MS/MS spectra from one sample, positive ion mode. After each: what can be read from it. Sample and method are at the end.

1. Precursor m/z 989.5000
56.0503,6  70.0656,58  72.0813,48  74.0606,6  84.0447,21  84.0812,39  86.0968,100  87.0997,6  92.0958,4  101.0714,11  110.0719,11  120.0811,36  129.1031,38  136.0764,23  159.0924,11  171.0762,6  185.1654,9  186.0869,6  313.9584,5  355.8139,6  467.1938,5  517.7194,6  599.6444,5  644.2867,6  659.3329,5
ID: Fragments with one fitting formula: 171.0762 C7H11N2O3+, 159.0924 C10H11N2+, 136.0764 C8H10NO+, 120.0811 C8H10N+, 101.0714 C4H9N2O+, 86.0968 C5H12N+, 84.0812 C5H10N+, 84.0447 C4H6NO+, 74.0606 C3H8NO+, 72.0813 C4H10N+, 70.0656 C4H8N+, 56.0503 C3H6N+. RT 4.4 min.

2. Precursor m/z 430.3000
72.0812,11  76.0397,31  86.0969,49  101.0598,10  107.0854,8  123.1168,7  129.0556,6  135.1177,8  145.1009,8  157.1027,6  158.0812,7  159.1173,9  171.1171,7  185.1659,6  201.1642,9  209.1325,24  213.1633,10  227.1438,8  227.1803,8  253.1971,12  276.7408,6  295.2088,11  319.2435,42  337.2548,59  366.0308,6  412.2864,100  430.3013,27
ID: Fragments with one fitting formula: 171.1171 C13H15+, 159.1173 C12H15+, 145.1009 C11H13+, 135.1177 C10H15+, 129.0556 C6H9O3+, 123.1168 C9H15+, 107.0854 C8H11+, 101.0598 C5H9O2+, 86.0969 C5H12N+, 76.0397 C2H6NO2+, 72.0812 C4H10N+. RT 4.5 min.

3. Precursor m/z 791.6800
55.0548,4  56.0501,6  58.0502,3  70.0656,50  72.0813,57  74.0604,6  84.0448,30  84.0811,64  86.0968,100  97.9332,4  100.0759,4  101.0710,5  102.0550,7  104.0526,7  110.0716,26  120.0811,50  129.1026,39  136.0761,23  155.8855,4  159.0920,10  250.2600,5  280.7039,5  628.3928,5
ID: Fragments with one fitting formula: 159.0920 C10H11N2+, 136.0761 C8H10NO+, 120.0811 C8H10N+, 110.0716 C5H8N3+, 102.0550 C4H8NO2+, 86.0968 C5H12N+, 84.0811 C5H10N+, 84.0448 C4H6NO+, 74.0604 C3H8NO+, 72.0813 C4H10N+, 70.0656 C4H8N+, 56.0501 C3H6N+. RT 4.6 min.

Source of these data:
Sample origin: Mus musculus
Instrument: Q Exactive
Preparation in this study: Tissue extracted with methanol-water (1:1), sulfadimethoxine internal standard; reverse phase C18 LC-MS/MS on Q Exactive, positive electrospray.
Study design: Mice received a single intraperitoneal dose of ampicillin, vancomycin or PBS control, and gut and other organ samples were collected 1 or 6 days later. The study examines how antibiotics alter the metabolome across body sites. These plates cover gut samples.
Extract: methanol-water (1:1)
Method: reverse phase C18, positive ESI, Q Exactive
Material: duodenum
Project: ABX 3D Mouse Plates 1-16
Accession: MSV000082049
